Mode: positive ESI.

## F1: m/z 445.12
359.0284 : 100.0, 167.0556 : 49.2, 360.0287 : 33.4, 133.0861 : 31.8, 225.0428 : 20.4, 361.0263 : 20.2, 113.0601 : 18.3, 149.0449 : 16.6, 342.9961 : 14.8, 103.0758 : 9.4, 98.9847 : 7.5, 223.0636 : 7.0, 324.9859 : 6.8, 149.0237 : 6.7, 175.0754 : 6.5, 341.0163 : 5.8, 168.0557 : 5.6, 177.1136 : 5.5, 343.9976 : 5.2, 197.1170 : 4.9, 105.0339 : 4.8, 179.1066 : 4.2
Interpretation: Likely siloxane background ion. Confidence 0.95. Elutes at 10.1 min.

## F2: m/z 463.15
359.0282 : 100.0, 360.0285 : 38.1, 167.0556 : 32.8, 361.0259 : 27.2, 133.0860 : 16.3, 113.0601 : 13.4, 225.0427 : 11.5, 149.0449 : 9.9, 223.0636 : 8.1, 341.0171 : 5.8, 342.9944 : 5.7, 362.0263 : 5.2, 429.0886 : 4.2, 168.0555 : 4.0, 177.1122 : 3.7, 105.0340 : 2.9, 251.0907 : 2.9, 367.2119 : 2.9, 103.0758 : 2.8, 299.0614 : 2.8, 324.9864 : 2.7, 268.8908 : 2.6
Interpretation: Likely siloxane background ion. Confidence 0.95. Elutes at 10.2 min.

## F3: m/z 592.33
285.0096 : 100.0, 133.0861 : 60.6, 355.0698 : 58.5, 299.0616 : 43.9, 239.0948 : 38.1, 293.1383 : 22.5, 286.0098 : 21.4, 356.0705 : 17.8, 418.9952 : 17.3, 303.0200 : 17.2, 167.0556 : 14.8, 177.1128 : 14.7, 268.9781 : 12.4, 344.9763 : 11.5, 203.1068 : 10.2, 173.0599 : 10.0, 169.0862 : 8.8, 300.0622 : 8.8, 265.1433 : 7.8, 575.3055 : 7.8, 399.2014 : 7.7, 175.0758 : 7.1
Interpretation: Likely siloxane background ion. Confidence 0.95. Elutes at 10.2 min.

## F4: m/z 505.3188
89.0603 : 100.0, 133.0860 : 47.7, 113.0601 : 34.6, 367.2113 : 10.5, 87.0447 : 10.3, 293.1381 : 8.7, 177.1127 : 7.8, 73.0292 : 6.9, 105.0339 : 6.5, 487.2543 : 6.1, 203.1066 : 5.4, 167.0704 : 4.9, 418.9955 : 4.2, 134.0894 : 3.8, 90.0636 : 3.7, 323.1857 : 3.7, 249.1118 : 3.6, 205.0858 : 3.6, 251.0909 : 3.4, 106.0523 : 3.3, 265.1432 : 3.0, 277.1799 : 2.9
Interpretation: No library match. No confident formula. Fragments with one fitting formula: 113.0601 C6H9O2+, 89.0603 C4H9O2+, 87.0447 C4H7O2+, 73.0292 C3H5O2+. Often a marker: 89.0603 (polyethylene glycol unit); isomers are possible. Elutes at 10.2 min.

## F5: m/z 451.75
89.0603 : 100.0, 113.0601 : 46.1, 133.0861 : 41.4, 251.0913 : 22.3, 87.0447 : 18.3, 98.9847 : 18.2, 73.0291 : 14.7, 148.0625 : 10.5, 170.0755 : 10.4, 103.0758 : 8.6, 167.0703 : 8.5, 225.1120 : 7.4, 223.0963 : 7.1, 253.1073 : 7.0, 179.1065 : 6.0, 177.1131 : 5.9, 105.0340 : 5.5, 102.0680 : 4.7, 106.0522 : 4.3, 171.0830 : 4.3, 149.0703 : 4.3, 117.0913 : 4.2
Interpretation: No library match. No confident formula. Fragments with one fitting formula: 148.0625 C6H6N5+, 113.0601 C6H9O2+, 103.0758 C5H11O2+, 89.0603 C4H9O2+, 87.0447 C4H7O2+, 73.0291 C3H5O2+. Often a marker: 89.0603 (polyethylene glycol unit); isomers are possible. Elutes at 10.2 min.

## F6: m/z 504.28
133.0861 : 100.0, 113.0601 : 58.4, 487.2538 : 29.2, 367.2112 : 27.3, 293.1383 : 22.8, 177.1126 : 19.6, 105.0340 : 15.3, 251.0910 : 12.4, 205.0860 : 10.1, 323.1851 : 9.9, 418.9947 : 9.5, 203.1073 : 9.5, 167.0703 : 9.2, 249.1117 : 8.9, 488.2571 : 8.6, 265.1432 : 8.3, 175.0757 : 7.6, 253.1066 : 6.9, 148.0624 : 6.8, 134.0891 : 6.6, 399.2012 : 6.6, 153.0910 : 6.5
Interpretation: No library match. No confident formula. Fragments with one fitting formula: 148.0624 C6H6N5+, 113.0601 C6H9O2+. Elutes at 10.2 min.

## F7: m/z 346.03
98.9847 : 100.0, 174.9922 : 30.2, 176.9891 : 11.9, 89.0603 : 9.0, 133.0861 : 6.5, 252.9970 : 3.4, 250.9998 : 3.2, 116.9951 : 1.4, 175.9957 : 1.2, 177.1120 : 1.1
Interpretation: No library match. No confident formula. Fragments with one fitting formula: 89.0603 C4H9O2+. Elutes at 10.2 min.

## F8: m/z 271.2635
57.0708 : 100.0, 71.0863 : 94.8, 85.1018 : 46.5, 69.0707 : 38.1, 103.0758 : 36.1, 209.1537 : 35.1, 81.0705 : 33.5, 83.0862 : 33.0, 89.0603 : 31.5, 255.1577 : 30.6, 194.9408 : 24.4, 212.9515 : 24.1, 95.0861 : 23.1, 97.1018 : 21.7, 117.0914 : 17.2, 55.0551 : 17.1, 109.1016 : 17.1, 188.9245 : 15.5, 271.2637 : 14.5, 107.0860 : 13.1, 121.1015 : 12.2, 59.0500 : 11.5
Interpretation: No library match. No confident formula. Fragments with one fitting formula: 117.0914 C6H13O2+, 103.0758 C5H11O2+, 97.1018 C7H13+, 89.0603 C4H9O2+, 85.1018 C6H13+, 83.0862 C6H11+, 71.0863 C5H11+, 69.0707 C5H9+, 59.0500 C3H7O+. Often a marker: 89.0603 (polyethylene glycol unit); isomers are possible. Elutes at 10.2 min.

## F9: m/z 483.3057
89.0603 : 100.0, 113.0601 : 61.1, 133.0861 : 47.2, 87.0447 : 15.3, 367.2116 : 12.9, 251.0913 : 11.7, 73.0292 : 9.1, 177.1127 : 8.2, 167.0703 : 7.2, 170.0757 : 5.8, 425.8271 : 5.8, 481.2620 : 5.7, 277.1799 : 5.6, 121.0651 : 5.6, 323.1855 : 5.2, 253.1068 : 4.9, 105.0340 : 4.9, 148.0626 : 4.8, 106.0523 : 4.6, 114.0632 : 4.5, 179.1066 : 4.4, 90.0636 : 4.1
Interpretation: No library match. No confident formula. Fragments with one fitting formula: 121.0651 C8H9O+, 113.0601 C6H9O2+, 89.0603 C4H9O2+, 87.0447 C4H7O2+, 73.0292 C3H5O2+. Often a marker: 89.0603 (polyethylene glycol unit); isomers are possible. Elutes at 10.2 min.

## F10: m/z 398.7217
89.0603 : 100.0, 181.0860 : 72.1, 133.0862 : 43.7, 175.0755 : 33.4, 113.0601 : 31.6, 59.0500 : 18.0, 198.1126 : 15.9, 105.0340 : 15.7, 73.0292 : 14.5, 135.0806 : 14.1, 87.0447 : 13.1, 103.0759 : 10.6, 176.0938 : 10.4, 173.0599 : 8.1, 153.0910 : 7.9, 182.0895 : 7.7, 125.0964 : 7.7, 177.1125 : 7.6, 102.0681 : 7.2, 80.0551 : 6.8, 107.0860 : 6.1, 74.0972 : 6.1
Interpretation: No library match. No confident formula. Fragments with one fitting formula: 125.0964 C8H13O+, 113.0601 C6H9O2+, 107.0860 C8H11+, 103.0759 C5H11O2+, 89.0603 C4H9O2+, 87.0447 C4H7O2+, 74.0972 C4H12N+, 73.0292 C3H5O2+, 59.0500 C3H7O+. Often a marker: 89.0603 (polyethylene glycol unit); isomers are possible. Elutes at 10.2 min.

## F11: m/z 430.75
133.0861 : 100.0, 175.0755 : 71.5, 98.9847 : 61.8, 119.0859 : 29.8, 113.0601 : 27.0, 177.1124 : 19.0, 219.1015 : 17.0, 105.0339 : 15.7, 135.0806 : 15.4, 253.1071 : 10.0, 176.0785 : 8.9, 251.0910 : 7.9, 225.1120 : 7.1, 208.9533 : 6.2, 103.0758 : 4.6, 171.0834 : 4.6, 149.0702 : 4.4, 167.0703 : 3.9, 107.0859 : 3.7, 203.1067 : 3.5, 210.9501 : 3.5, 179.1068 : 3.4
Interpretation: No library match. No confident formula. Fragments with one fitting formula: 135.0806 C9H11O+, 119.0859 C9H11+, 113.0601 C6H9O2+. Elutes at 10.2 min.

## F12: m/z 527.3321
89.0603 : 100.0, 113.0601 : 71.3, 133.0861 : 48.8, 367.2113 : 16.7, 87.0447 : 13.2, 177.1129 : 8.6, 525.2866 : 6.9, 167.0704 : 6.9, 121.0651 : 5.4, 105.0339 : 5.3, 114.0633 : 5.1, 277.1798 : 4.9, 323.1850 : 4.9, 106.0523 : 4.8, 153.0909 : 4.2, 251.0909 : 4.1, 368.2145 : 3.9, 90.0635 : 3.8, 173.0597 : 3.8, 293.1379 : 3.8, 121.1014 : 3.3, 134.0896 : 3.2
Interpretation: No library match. No confident formula. Fragments with one fitting formula: 121.0651 C8H9O+, 113.0601 C6H9O2+, 89.0603 C4H9O2+, 87.0447 C4H7O2+. Often a marker: 89.0603 (polyethylene glycol unit); isomers are possible. Elutes at 10.2 min.

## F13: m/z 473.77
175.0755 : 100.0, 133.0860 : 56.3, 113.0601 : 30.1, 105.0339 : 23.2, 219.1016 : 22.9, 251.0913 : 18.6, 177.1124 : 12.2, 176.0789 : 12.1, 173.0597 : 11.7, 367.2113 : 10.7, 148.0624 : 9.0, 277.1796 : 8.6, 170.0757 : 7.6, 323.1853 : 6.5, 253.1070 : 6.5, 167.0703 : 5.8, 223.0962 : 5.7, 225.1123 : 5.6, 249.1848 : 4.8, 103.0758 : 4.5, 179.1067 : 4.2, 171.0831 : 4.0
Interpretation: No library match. No confident formula. Fragments with one fitting formula: 148.0624 C6H6N5+, 113.0601 C6H9O2+. Elutes at 10.2 min.

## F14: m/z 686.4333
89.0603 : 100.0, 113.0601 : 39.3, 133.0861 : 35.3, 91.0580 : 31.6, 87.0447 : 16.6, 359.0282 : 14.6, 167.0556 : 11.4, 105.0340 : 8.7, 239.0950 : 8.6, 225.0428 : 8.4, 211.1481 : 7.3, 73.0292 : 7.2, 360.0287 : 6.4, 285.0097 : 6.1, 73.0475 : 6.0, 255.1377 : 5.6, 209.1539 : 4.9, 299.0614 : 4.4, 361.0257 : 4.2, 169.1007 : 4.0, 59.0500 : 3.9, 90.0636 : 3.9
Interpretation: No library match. No confident formula. Fragments with one fitting formula: 113.0601 C6H9O2+, 89.0603 C4H9O2+, 87.0447 C4H7O2+, 73.0292 C3H5O2+. Often a marker: 89.0603 (polyethylene glycol unit); isomers are possible. Elutes at 10.2 min.

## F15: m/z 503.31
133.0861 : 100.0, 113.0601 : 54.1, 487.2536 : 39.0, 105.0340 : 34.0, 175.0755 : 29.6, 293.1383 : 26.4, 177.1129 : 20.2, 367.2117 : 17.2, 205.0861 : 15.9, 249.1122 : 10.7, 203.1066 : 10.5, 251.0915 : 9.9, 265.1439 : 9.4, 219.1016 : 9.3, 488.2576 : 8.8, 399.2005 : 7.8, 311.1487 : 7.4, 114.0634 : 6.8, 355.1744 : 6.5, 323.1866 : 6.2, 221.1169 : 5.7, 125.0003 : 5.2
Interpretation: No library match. No confident formula. Fragments with one fitting formula: 113.0601 C6H9O2+. Elutes at 10.2 min.

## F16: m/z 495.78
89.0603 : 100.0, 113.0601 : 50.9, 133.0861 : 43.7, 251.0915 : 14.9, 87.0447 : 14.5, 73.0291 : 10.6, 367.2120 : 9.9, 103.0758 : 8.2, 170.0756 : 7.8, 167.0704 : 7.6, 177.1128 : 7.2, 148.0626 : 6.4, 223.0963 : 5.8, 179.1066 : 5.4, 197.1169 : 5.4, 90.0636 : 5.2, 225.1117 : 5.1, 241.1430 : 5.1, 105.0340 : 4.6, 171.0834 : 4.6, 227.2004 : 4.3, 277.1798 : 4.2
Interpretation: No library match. No confident formula. Fragments with one fitting formula: 148.0626 C6H6N5+, 113.0601 C6H9O2+, 103.0758 C5H11O2+, 89.0603 C4H9O2+, 87.0447 C4H7O2+, 73.0291 C3H5O2+. Often a marker: 89.0603 (polyethylene glycol unit); isomers are possible. Elutes at 10.3 min.

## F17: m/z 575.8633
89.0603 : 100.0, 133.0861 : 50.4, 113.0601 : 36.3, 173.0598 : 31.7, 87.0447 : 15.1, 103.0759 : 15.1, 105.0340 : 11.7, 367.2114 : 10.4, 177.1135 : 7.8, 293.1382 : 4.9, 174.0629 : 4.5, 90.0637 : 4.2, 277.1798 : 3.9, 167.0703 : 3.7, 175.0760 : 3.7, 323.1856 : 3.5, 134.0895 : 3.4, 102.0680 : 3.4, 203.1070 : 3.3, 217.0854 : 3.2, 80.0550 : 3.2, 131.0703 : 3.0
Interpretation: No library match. No confident formula. Fragments with one fitting formula: 113.0601 C6H9O2+, 103.0759 C5H11O2+, 89.0603 C4H9O2+, 87.0447 C4H7O2+. Often a marker: 89.0603 (polyethylene glycol unit); isomers are possible. Elutes at 10.3 min.

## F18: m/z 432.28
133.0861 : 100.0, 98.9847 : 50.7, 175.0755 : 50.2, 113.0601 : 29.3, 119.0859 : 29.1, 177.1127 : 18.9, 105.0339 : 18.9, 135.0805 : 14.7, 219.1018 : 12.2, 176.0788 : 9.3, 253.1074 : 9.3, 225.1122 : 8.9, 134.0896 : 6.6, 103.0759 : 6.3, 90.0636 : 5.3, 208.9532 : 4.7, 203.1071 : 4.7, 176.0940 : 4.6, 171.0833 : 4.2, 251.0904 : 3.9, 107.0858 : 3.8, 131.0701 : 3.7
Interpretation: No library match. No confident formula. Fragments with one fitting formula: 119.0859 C9H11+, 113.0601 C6H9O2+, 103.0759 C5H11O2+. Elutes at 10.3 min.

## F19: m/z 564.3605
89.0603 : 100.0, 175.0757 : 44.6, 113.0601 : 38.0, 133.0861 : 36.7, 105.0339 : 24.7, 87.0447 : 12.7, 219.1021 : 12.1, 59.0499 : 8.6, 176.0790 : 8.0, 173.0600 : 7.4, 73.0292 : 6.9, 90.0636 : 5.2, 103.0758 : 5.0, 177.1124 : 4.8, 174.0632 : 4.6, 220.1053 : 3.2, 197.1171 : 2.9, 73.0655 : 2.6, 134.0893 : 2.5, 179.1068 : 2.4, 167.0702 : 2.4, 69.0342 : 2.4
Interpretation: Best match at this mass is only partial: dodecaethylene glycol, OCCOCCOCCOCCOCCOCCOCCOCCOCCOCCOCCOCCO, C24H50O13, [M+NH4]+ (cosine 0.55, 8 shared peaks). No confident formula. Fragments with one fitting formula: 113.0601 C6H9O2+, 103.0758 C5H11O2+, 89.0603 C4H9O2+, 87.0447 C4H7O2+, 73.0292 C3H5O2+, 59.0499 C3H7O+. Often a marker: 89.0603 (polyethylene glycol unit); isomers are possible. Elutes at 10.3 min.

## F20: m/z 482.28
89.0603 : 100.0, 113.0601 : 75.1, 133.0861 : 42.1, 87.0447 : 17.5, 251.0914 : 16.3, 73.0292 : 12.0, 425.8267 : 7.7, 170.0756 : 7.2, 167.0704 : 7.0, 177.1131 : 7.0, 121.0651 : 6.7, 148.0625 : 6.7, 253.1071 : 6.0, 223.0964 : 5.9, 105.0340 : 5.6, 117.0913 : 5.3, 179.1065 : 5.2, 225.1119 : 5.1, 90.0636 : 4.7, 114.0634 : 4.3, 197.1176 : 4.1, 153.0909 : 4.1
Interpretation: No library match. No confident formula. Fragments with one fitting formula: 148.0625 C6H6N5+, 121.0651 C8H9O+, 117.0913 C6H13O2+, 113.0601 C6H9O2+, 89.0603 C4H9O2+, 87.0447 C4H7O2+, 73.0292 C3H5O2+. Often a marker: 89.0603 (polyethylene glycol unit); isomers are possible. Elutes at 10.3 min.

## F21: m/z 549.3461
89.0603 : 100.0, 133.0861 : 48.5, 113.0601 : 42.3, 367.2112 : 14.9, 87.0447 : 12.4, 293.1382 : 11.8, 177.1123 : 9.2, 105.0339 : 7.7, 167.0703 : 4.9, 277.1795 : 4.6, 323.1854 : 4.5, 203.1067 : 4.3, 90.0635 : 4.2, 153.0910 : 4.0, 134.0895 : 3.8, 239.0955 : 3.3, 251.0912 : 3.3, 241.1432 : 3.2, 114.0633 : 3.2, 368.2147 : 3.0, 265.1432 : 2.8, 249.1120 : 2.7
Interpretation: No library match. No confident formula. Fragments with one fitting formula: 113.0601 C6H9O2+, 89.0603 C4H9O2+, 87.0447 C4H7O2+. Often a marker: 89.0603 (polyethylene glycol unit); isomers are possible. Elutes at 10.3 min.

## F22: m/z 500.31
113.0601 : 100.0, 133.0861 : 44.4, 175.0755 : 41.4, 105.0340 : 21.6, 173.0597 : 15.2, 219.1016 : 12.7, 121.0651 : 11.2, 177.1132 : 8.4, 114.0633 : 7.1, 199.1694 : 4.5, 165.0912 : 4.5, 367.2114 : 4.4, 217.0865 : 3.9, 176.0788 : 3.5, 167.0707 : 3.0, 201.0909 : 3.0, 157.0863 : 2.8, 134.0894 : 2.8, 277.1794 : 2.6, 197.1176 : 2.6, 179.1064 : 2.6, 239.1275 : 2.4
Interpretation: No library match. No confident formula. Fragments with one fitting formula: 121.0651 C8H9O+, 113.0601 C6H9O2+. Elutes at 10.3 min.

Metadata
Organism or sample type: Theonella swinhoei
Acquired on: Q Exactive
Material: whole sponge
Strain: yellow chemotype
Dataset: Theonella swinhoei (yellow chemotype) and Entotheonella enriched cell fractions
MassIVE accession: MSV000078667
